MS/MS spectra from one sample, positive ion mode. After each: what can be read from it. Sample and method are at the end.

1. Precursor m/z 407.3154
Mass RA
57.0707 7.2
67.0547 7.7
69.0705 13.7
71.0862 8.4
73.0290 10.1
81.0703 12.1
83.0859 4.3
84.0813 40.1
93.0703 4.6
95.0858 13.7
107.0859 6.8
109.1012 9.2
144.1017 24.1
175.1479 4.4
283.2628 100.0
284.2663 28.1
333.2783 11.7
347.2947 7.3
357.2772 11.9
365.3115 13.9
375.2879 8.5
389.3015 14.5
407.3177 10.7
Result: Small ions: 109.1012 C8H13+, 107.0859 C8H11+, 95.0858 C7H11+, 84.0813 C5H10N+, 81.0703 C6H9+, 73.0290 C3H5O2+, 71.0862 C5H11+, 69.0705 C5H9+, 67.0547 C5H7+. It comes off at 5.8 min.

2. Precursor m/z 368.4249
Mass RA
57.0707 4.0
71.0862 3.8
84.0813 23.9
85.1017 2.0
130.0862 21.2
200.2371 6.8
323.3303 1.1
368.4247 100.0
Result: C25H54N+; most likely C25H53N as [M+H]+. No structure assigned. It comes off at 5.8 min.

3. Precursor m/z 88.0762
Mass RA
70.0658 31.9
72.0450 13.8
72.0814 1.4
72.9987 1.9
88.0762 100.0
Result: C4H10NO+; most likely C4H9NO as [M+H]+. No structure assigned. Estimated probability 0.83. It comes off at 5.8 min.
Annotated peaks: 70.0658 = C4H8N+ (loss of H2O); 72.0450 = C3H6NO+ (loss of CH4); 88.0762 = precursor

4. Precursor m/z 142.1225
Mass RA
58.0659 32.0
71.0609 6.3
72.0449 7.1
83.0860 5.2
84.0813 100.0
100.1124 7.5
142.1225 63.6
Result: C8H16NO+; most likely C8H15NO as [M+H]+. No structure assigned. Estimated probability 0.72. It comes off at 5.8 min.
Annotated peaks: 58.0659 = C3H8N+ (loss of C5H8O); 72.0449 = C3H6NO+ (loss of C5H10); 83.0860 = C6H11+ (loss of C2H5NO); 84.0813 = C5H10N+ (loss of C3H6O); 100.1124 = C6H14N+ (loss of C2H2O); 142.1225 = precursor

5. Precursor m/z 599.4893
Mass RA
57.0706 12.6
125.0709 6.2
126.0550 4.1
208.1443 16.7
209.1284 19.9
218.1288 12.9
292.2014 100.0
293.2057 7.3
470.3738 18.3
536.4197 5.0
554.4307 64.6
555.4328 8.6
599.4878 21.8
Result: Small ions: 125.0709 C6H9N2O+, 57.0706 C4H9+. It comes off at 5.9 min.

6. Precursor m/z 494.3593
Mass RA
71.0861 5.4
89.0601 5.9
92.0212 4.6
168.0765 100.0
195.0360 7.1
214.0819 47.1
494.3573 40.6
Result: Small ions: 89.0601 C4H9O2+, 71.0861 C5H11+. It comes off at 5.9 min.

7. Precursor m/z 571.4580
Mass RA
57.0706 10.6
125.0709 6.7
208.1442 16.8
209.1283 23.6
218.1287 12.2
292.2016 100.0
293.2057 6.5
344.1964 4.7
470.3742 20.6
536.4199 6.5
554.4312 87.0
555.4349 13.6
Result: Best ion formula, uncertain: C34H59N4O3+. Estimated probability 0.57. It comes off at 5.9 min.
Annotated peaks: 57.0706 = C4H9+; 125.0709 = C6H9N2O+; 208.1442 = C11H18N3O+; 209.1283 = C11H17N2O2+; 218.1287 = C12H16N3O+; 470.3742 = C29H48N3O2+; 554.4312 = C34H56N3O3+ (loss of NH3)

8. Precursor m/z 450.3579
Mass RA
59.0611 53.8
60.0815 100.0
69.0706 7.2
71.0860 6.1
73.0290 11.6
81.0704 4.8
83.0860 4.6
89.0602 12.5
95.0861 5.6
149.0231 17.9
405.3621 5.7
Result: Small ions: 95.0861 C7H11+, 89.0602 C4H9O2+, 73.0290 C3H5O2+, 71.0860 C5H11+, 69.0706 C5H9+. It comes off at 5.9 min.

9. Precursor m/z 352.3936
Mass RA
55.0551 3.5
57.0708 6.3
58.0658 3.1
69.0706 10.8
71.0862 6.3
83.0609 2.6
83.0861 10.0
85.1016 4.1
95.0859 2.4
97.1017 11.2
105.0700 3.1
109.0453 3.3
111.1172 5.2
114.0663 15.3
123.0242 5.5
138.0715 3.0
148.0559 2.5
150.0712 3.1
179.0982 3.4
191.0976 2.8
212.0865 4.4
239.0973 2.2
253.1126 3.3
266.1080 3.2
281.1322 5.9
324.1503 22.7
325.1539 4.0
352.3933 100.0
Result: Best ion formula, uncertain: C24H50N+. It comes off at 5.8 min.

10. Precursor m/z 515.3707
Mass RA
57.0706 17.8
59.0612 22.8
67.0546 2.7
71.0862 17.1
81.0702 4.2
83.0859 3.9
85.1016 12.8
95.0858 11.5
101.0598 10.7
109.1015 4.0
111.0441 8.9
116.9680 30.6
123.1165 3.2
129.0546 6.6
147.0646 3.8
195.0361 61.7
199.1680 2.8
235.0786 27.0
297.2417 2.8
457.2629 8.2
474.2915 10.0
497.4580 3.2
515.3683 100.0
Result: Small ions: 129.0546 C6H9O3+, 111.0441 C6H7O2+, 109.1015 C8H13+, 101.0598 C5H9O2+, 95.0858 C7H11+, 85.1016 C6H13+, 83.0859 C6H11+, 81.0702 C6H9+, 71.0862 C5H11+. It comes off at 5.8 min.

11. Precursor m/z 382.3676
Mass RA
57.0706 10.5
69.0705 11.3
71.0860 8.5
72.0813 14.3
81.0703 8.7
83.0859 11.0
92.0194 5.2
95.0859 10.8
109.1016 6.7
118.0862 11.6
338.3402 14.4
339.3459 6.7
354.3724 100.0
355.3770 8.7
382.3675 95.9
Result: Composition C24H48NO2+; not identified further. It comes off at 5.9 min.

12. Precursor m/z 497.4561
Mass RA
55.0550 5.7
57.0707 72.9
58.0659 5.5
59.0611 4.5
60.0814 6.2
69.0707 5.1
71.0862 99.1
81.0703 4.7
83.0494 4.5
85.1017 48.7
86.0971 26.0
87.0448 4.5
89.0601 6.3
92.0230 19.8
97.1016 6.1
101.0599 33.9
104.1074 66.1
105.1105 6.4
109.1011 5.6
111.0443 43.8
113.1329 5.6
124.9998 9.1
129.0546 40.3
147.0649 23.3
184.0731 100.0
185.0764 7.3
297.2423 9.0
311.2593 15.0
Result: Small ions: 129.0546 C6H9O3+, 113.1329 C8H17+, 111.0443 C6H7O2+, 109.1011 C8H13+, 104.1074 C5H14NO+, 101.0599 C5H9O2+, 97.1016 C7H13+, 89.0601 C4H9O2+, 86.0971 C5H12N+, 85.1017 C6H13+, 71.0862 C5H11+, 60.0814 C3H10N+. It comes off at 5.9 min.

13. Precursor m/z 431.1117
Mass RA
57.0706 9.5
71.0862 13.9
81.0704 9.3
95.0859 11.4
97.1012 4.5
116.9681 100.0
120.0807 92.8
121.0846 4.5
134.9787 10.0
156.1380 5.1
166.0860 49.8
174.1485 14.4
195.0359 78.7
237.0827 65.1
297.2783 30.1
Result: Small ions: 120.0807 C8H10N+, 95.0859 C7H11+, 81.0704 C6H9+, 71.0862 C5H11+. It comes off at 5.8 min.

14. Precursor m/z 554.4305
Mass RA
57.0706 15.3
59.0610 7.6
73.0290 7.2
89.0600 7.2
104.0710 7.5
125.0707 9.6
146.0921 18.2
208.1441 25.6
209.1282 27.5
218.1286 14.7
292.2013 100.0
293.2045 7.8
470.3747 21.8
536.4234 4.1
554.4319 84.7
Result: Small ions: 104.0710 C4H10NO2+, 89.0600 C4H9O2+, 73.0290 C3H5O2+, 59.0610 C2H7N2+. It comes off at 5.9 min.

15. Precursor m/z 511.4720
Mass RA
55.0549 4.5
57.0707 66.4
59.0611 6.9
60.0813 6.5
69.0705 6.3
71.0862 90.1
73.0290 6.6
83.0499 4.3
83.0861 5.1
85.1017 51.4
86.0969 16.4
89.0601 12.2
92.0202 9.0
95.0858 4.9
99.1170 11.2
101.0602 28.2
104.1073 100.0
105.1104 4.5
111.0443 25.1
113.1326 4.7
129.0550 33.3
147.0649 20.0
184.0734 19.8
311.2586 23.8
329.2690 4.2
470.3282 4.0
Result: Small ions: 129.0550 C6H9O3+, 111.0443 C6H7O2+, 104.1073 C5H14NO+, 101.0602 C5H9O2+, 99.1170 C7H15+, 89.0601 C4H9O2+, 86.0969 C5H12N+, 85.1017 C6H13+, 83.0861 C6H11+, 73.0290 C3H5O2+, 71.0862 C5H11+, 69.0705 C5H9+, 60.0813 C3H10N+, 59.0611 C2H7N2+. It comes off at 5.9 min.

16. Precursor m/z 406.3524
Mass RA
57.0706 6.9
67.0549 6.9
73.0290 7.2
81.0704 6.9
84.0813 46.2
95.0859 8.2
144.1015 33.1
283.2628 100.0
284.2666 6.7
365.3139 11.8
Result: Composition C22H48NO5+; not identified further. It comes off at 5.8 min.

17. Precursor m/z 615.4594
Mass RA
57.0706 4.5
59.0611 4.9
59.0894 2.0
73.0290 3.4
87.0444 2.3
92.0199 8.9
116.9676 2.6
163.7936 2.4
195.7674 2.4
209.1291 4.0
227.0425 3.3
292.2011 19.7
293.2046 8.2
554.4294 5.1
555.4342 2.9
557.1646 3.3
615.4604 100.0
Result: Best ion formula, uncertain: C36H64NaO6+. This scan alone may not settle the call. It comes off at 5.9 min.

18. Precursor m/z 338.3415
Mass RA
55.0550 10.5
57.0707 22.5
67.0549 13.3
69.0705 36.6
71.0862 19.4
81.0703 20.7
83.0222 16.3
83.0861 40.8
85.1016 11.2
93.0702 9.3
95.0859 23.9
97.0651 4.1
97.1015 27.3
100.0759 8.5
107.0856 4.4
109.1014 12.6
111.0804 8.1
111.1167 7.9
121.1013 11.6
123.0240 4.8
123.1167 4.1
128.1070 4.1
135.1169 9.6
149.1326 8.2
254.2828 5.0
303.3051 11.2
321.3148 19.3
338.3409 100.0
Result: C22H44NO+; most likely C22H43NO as [M+H]+. No structure assigned. Class: Fatty Acyls. Estimated probability 0.90. It comes off at 5.8 min.
Annotated peaks: 55.0550 = C4H7+; 57.0707 = C4H9+; 67.0549 = C5H7+; 69.0705 = C5H9+; 71.0862 = C5H11+; 81.0703 = C6H9+; 83.0861 = C6H11+; 85.1016 = C6H13+; 93.0702 = C7H9+; 95.0859 = C7H11+; 97.0651 = C6H9O+; 97.1015 = C7H13+; 100.0759 = C5H10NO+; 107.0856 = C8H11+; 109.1014 = C8H13+; 111.0804 = C7H11O+; 111.1167 = C8H15+; 121.1013 = C9H13+; 123.1167 = C9H15+; 128.1070 = C7H14NO+; 135.1169 = C10H15+; 149.1326 = C11H17+; 303.3051 = C22H39+ (loss of H2O + NH3); 338.3409 = precursor

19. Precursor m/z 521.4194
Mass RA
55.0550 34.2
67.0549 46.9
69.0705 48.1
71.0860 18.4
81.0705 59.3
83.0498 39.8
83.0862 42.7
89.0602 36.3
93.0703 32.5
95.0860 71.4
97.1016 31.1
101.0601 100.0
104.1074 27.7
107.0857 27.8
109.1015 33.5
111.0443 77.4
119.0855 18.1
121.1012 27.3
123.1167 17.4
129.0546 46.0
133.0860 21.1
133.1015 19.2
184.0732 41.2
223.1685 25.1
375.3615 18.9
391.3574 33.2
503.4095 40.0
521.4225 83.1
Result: Precursor loses H2O to 503.4095. Small ions: 133.1015 C10H13+, 133.0860 C6H13O3+, 129.0546 C6H9O3+, 123.1167 C9H15+, 121.1012 C9H13+, 119.0855 C9H11+, 111.0443 C6H7O2+, 109.1015 C8H13+, 107.0857 C8H11+, 104.1074 C5H14NO+, 101.0601 C5H9O2+, 97.1016 C7H13+, 95.0860 C7H11+, 93.0703 C7H9+, 89.0602 C4H9O2+, 83.0862 C6H11+, 83.0498 C5H7O+, 81.0705 C6H9+, 71.0860 C5H11+, 69.0705 C5H9+, 67.0549 C5H7+. It comes off at 5.9 min.

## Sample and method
Species: Homo sapiens
Instrument: Q-Exactive MS
Study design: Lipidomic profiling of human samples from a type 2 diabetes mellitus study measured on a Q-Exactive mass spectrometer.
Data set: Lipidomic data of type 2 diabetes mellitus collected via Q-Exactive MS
Tags: metabolomics
